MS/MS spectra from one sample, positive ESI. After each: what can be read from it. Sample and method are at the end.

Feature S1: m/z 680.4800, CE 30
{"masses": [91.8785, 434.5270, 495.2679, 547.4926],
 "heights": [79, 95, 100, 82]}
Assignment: Ion formula probably C42H67NO4P+. This scan alone may not settle the call. Retention time: 21.6 min.

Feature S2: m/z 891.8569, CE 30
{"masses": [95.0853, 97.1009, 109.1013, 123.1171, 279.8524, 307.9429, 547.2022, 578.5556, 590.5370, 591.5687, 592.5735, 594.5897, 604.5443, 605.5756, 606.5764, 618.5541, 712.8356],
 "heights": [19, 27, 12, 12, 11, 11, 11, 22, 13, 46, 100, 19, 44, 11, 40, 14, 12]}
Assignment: Composition C57H112NO5+; not identified further. The selected precursor is its M+1 isotope peak. Retention time: 21.6 min.

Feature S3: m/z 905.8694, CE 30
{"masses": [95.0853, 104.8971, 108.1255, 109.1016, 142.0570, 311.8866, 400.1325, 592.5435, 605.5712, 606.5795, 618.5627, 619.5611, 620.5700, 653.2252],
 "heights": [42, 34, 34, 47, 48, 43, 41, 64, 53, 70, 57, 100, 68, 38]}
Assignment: Ion formula probably C58H114NO5+. The selected precursor is its M+1 isotope peak. Retention time: 21.7 min.

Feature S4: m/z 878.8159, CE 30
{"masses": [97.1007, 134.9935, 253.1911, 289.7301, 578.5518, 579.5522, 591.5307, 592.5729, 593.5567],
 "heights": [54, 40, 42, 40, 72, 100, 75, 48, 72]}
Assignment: Ion formula probably C55H108NO6+. The spectrum may be mixed. Retention time: 21.6 min.

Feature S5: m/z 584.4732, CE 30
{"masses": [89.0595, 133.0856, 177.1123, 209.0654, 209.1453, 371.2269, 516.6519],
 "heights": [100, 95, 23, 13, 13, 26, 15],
 "annotation": ["C4H9O2+", "C6H13O3+", "C8H17O4+", "C7H13O7+", "", "C16H35O9+", ""]}
Assignment: Tentatively CCCCCCCCCCCCCCOCCOCCOCCOCCOCCOCCOCCOCCO or a related isomer (C30H62O9, [M+NH4]+). Class: Organooxygen compounds. Confidence 0.60. Retention time: 21.7 min.
Candidates for C30H62O9 [M+NH4]+, with the chance of each: CCCCCCCCCCCCCCOCCOCCOCCOCCOCCOCCOCCOCCO, p=60%; not listed, p=40%

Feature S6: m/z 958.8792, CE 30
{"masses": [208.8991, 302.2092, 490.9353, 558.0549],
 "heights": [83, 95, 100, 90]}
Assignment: Ion formula probably C61H116NO6+. Much of the strong signal is not assigned to this ion. Retention time: 21.7 min.

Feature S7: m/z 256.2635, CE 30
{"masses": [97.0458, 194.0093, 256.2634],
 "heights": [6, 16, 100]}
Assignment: Ion formula probably C16H34NO+. This scan alone may not settle the call. Retention time: 21.6 min.

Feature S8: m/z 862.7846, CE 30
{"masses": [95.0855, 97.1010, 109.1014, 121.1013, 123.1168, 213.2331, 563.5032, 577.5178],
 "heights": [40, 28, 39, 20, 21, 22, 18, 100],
 "annotation": ["C7H11+", "C7H13+", "C8H13+", "C9H13+", "C9H15+", "", "C36H67O4+", "C37H69O4+"]}
Assignment: Ion formula probably C54H104NO6+. The spectrum may be mixed. Retention time: 21.6 min.

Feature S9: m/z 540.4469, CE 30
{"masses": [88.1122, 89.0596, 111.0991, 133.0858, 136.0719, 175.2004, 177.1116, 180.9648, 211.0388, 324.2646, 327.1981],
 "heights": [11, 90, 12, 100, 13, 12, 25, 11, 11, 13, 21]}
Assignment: Tentatively CCCCCCCCCCCCCCOCCOCCOCCOCCOCCOCCOCCO or a related isomer (C28H58O8, [M+NH4]+). Class: Organooxygen compounds. Confidence 0.57. Retention time: 21.6 min.
Candidates for C28H58O8 [M+NH4]+, with the chance of each: CCCCCCCCCCCCCCOCCOCCOCCOCCOCCOCCOCCO, p=57%; not listed, p=43%

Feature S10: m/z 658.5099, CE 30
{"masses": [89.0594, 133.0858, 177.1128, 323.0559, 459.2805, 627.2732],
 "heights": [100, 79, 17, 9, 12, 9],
 "annotation": ["C4H9O2+", "C6H13O3+", "C8H17O4+", "", "C20H43O11+ (loss of C13H29N)", ""]}
Assignment: Likely formula C33H68O11 ([M+NH4]+, ion C33H72NO11+). Class: Organooxygen compounds. Confidence 0.78. Retention time: 21.6 min.
Candidates for C33H68O11 [M+NH4]+, with the chance of each: C13-Alcohol-10-ethoxylate, CCCCCCCCCCCCCOCCOCCOCCOCCOCCOCCOCCOCCOCCOCCO, p=23%; CCCCCCCCCCCC(C)OCCOCCOCCOCCOCCOCCOCCOCCOCCOCCO, p=20%; CC(C)CCCCCCCCCCOCCOCCOCCOCCOCCOCCOCCOCCOCCOCCO, p=5%; not listed, p=52%

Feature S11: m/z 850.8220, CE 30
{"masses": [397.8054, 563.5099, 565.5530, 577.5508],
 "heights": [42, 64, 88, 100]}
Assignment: Ion formula probably C54H108NO5+. Retention time: 21.6 min.

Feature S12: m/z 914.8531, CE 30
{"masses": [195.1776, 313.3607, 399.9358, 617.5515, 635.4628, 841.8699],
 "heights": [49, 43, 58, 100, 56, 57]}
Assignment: Ion formula probably C59H112NO5+. This scan alone may not settle the call. Much of the strong signal is not assigned to this ion. Retention time: 21.6 min.

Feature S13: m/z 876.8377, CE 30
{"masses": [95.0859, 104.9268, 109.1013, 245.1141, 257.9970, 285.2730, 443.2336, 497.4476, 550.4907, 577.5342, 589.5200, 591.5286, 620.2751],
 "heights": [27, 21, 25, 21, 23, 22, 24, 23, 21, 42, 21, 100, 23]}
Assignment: Ion formula probably C56H110NO5+. This scan alone may not settle the call. Much of the strong signal is not assigned to this ion. Retention time: 21.7 min.

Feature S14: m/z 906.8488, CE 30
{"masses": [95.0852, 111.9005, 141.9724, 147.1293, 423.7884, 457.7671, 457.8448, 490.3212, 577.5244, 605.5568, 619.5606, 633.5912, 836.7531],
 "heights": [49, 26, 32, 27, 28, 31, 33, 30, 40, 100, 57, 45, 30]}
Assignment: Composition C57H112NO6+; not identified further. Retention time: 21.6 min.

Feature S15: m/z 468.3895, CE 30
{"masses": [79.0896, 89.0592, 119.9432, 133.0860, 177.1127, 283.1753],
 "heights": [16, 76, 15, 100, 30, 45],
 "annotation": ["", "", "", "", "", "C12H27O7+ (loss of C12H27N)"]}
Assignment: Likely formula C24H50O7 ([M+NH4]+, ion C24H54NO7+). Class: Organooxygen compounds. Confidence 0.88. Retention time: 21.6 min.
Candidates for C24H50O7 [M+NH4]+, with the chance of each: Hexaethylene glycol monododecyl ether, CCCCCCCCCCCCOCCOCCOCCOCCOCCOCCO, p=15%; CCCCCCCCCCC(C)OCCOCCOCCOCCOCCOCCO (in silico), p=5%; CCCCCCCC(CCCC)OCCOCCOCCOCCOCCOCCO, p=4%; not listed, p=76%

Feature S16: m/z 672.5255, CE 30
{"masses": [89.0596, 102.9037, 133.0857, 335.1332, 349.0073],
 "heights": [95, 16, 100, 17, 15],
 "annotation": ["C4H9O2+", "", "C6H13O3+", "", ""]}
Assignment: Likely formula C34H70O11 ([M+NH4]+, ion C34H74NO11+). Confidence 0.72. Retention time: 21.7 min.
Candidates for C34H70O11 [M+NH4]+, with the chance of each: CCCCCCCCCCCCCCOCCOCCOCCOCCOCCOCCOCCOCCOCCOCCO, p=18%; CCCCCCCOCCOCCOCCOCCOCCOCCOCCOCCOCCOCCOCCCCCCC, p=4%; CCCCCCCCOCCOCCOCCOCCOCCOCCOCCOCCOCCOCCOCCCCCC, p=4%; not listed, p=74%

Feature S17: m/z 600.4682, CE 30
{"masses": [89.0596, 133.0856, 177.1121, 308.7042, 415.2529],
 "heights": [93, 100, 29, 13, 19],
 "annotation": ["C4H9O2+", "C6H13O3+", "C8H17O4+", "", "C18H39O10+ (loss of C12H27N)"]}
Assignment: [M+NH4]+ of C30H62O10; probably Polidocanol, CCCCCCCCCCCCOCCOCCOCCOCCOCCOCCOCCOCCOCCO or a near isomer. Class: Organooxygen compounds. Confidence 0.72. Retention time: 21.6 min.
Candidates for C30H62O10 [M+NH4]+, with the chance of each: Polidocanol, CCCCCCCCCCCCOCCOCCOCCOCCOCCOCCOCCOCCOCCO, p=72%; not listed, p=28%

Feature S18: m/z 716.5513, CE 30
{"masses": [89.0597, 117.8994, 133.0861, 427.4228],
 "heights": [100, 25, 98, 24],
 "annotation": ["C4H9O2+", "", "C6H13O3+", ""]}
Assignment: Likely formula C36H74O12 ([M+NH4]+, ion C36H78NO12+). Confidence 0.72. Retention time: 21.6 min.

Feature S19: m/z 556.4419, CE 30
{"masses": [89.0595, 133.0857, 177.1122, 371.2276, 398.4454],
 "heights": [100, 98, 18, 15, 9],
 "annotation": ["C4H9O2+", "C6H13O3+", "C8H17O4+", "C16H35O9+ (loss of C12H27N)", ""]}
Assignment: [M+NH4]+ of C28H58O9; probably Octaethylene glycol monododecyl ether, CCCCCCCCCCCCOCCOCCOCCOCCOCCOCCOCCOCCO or a near isomer. Class: Organooxygen compounds. Confidence 0.75. Retention time: 21.6 min.
Candidates for C28H58O9 [M+NH4]+, with the chance of each: Octaethylene glycol monododecyl ether, CCCCCCCCCCCCOCCOCCOCCOCCOCCOCCOCCOCCO, p=75%; not listed, p=25%

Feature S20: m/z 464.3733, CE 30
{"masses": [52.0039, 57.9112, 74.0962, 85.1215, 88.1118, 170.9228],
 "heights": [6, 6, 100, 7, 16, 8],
 "annotation": ["", "", "C4H12N+", "", "C5H14N+", ""]}
Assignment: Ion formula probably C28H50NO4+. Confidence 0.78. Retention time: 21.6 min.

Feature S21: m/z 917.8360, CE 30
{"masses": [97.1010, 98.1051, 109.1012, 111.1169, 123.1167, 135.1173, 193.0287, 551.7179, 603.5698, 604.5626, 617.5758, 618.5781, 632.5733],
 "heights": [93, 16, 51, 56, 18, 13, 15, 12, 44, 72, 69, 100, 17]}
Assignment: Composition C58H110NO6+; not identified further. Class: Glycerolipids. The selected precursor is its M+1 isotope peak. Confidence 0.98. The spectrum may be mixed. Retention time: 21.6 min.

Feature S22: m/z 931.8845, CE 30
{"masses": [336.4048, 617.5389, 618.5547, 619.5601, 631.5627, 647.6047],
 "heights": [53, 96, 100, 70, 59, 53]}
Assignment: Ion formula probably C60H116NO5+. The selected precursor is its M+1 isotope peak. Retention time: 21.7 min.

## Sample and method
Organism: Caenorhabditis elegans
Acquired on: Thermo Orbitrap ID-X Tribrid
Genotype: osm-8(dr170) mutant
Method: positive mode lipidomics, C18
Time: day 1 adult
Material: whole worms (day 1 adults)
Medium: NGM plates with OP50, 51 mM NaCl
Sample: sample source: C.Elegans tissue
Dataset: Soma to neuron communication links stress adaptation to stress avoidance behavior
